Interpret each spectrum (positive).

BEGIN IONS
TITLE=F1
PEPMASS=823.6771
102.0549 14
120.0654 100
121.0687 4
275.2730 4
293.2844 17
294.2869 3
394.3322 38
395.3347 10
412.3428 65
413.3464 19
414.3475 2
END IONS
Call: Tentative composition C48H91N2O8+. tR 8.5 min.

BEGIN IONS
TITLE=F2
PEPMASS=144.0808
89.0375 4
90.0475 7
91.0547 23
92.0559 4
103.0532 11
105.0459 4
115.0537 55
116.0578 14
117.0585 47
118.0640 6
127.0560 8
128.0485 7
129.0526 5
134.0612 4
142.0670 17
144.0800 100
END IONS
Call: Ion formula C10H10N+; adduct and structure open. A better scan would help confirm this. tR 2.2 min.

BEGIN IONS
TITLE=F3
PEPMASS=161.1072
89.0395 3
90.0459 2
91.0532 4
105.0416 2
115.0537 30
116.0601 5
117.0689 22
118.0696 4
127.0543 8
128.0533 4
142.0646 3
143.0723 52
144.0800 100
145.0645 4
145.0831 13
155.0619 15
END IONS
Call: Mass differences fit NH3 to 144.0800. Tentative composition C10H13N2+. This ion alone may not settle the call. tR 2.2 min.

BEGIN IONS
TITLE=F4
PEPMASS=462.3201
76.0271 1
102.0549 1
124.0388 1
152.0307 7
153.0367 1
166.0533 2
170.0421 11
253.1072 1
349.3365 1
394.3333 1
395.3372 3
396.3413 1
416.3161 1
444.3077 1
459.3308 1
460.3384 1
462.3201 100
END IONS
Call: Ion C25H45NNaO5+, likely [M+Na]+ of C25H45NO5; structure open. tR 8.4 min.

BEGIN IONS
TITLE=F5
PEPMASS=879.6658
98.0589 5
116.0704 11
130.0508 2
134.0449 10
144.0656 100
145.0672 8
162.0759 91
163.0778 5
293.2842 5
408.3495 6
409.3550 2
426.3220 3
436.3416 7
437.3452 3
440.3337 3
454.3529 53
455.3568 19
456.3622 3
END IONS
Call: Fragments with one fitting formula: 144.0656 C6H10NO3+, 116.0704 C5H10NO2+. Formula: undetermined. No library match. tR 8.4 min.

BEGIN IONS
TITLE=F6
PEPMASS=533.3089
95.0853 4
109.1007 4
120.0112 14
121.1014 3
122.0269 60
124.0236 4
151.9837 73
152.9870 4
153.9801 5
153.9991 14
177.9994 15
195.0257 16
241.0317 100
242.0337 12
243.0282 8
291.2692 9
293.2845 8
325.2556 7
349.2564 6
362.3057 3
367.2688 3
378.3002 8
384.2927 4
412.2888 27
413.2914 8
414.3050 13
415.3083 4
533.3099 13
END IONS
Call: Ranked ion formulas (unconfirmed): C26H49N2O5S2+ 0.30. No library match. tR 7.5 min.

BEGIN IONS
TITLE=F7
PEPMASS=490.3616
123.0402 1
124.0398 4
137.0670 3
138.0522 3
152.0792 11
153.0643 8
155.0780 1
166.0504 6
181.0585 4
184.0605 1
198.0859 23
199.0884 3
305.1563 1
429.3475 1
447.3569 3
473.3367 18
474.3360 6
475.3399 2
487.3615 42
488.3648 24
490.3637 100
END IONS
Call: Ion C26H49N3NaO4+, likely [M+Na]+ of C26H49N3O4; structure open. tR 8.1 min.

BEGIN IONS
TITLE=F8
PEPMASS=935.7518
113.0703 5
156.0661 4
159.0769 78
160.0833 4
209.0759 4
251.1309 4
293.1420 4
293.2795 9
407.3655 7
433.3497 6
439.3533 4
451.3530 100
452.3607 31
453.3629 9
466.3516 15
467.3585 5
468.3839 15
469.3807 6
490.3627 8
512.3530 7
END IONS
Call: Tentative composition C52H99N6O8+. This ion alone may not settle the call. tR 8.2 min.

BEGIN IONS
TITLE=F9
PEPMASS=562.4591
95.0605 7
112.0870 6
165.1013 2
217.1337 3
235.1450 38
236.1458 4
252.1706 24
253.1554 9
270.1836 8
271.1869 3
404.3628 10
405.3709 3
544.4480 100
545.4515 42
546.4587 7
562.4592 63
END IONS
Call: Mass differences fit H2O to 544.4480. Tentative composition C33H60N3O4+. tR 7.1 min.

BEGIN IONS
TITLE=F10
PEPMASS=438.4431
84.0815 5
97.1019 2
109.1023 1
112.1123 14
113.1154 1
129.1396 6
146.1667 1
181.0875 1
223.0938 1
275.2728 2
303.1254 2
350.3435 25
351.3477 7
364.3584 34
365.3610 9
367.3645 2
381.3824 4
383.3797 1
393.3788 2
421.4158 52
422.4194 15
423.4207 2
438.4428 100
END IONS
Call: Mass differences fit NH3 to 421.4158. Probably FA 20:1 amide of spermidine, C27H55N3O, as [M+H]+. tR 6.4 min.

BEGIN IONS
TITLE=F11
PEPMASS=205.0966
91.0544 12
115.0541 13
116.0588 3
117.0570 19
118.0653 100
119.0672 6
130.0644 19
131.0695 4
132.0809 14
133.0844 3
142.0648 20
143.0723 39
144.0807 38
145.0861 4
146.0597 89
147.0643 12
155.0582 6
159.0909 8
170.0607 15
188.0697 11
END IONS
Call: Mass differences fit NH3 to 188.0697, C2H5NO2 to 130.0644. [M+H]+ of C11H12N2O2, probably Tryptophan, NC(Cc1c[nH]c2ccccc12)C(=O)O. tR 1.6 min.
Candidates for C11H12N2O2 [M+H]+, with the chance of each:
- Tryptophan, NC(Cc1c[nH]c2ccccc12)C(=O)O, p=0.72
- something else, p=0.28

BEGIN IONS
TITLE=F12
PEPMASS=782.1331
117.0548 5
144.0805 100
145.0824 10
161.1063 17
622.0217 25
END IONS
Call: Fragments with one fitting formula: 144.0805 C10H10N+, 117.0548 C5H9O3+. Formula: undetermined. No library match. tR 2.1 min.

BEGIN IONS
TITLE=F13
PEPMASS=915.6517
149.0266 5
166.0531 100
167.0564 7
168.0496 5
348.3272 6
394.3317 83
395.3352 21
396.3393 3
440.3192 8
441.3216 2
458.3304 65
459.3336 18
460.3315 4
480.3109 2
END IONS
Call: Tentative composition C50H95N2O8S2+. This ion alone may not settle the call. tR 8.3 min.

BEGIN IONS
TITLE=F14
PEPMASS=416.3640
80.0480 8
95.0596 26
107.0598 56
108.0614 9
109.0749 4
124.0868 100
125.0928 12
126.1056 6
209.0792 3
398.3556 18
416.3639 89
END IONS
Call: Ion C26H46N3O+, likely [M+H]+ of C26H45N3O; structure open. tR 7.4 min.

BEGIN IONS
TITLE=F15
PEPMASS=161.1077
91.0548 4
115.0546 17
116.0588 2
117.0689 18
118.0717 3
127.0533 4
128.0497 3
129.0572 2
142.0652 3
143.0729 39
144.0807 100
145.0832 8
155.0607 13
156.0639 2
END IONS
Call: Mass differences fit NH3 to 144.0807. [M+H]+ of C10H12N2, probably Tryptamine, NCCc1c[nH]c2ccccc12. tR 2.2 min.
Candidates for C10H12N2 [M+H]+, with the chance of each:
- Tryptamine, NCCc1c[nH]c2ccccc12, p=0.83
- something else, p=0.17

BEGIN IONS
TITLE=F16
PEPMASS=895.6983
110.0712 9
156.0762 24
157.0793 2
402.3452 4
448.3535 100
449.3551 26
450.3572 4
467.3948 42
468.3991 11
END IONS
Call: Tentatively His-C20:1, CCCCCCCCC=CCCCCCCCCCC(=O)NC(Cc1ncc[nH]1)C(=O)O or a related isomer (C26H45N3O3, [2M+H]+). This ion alone may not settle the call. tR 7.1 min.

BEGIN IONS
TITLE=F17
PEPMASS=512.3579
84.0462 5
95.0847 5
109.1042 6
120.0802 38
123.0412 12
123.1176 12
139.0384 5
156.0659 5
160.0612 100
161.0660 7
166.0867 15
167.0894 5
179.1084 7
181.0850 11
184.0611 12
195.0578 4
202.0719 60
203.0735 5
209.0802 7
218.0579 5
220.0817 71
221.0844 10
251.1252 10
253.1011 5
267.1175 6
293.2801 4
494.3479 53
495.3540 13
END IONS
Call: Fragments with one fitting formula: 166.0867 C9H12NO2+, 156.0659 C7H10NO3+. Formula: undetermined. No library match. tR 8.4 min.

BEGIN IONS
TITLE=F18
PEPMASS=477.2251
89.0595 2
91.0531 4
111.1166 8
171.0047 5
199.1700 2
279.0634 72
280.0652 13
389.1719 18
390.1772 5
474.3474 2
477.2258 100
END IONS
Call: Tentatively CC(C)C(=O)OCC(C)(C)C(OC(=O)c1ccccc1C(=O)OCc1ccccc1)C(C)C or a related isomer (C27H34O6, [M+Na]+). Class: Benzene and substituted derivatives. tR 8.5 min.
Candidates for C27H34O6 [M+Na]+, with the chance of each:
- CC(C)C(=O)OCC(C)(C)C(OC(=O)c1ccccc1C(=O)OCc1ccccc1)C(C)C, p=0.56
- CCCC(=O)OCC(C)(C)C(OC(=O)c1ccccc1C(=O)OCc1ccccc1)C(C)C, p=0.08
- CC(C)C(=O)OC(C(C)C)C(C)(C)COC(=O)c1ccccc1C(=O)OCc1ccccc1 (in silico), p=0.03
- something else, p=0.33

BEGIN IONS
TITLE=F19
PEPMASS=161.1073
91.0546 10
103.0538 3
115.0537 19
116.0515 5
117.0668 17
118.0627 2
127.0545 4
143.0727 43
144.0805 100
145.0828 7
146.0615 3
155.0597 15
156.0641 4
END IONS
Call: Mass differences fit NH3 to 144.0805. [M+H]+ of C10H12N2, probably Tryptamine, NCCc1c[nH]c2ccccc12. tR 2.2 min.
Candidates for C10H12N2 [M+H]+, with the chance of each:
- Tryptamine, NCCc1c[nH]c2ccccc12, p=0.83
- something else, p=0.17

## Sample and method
Acquired on: maXis
This injection: run type: standard; material: synthetic N-acyl amide mixture from C20:1 fatty acid; method: LC-MS/MS positive mode, maXis Q-ToF
Title: Synthetic mixtures of acyl amides
MassIVE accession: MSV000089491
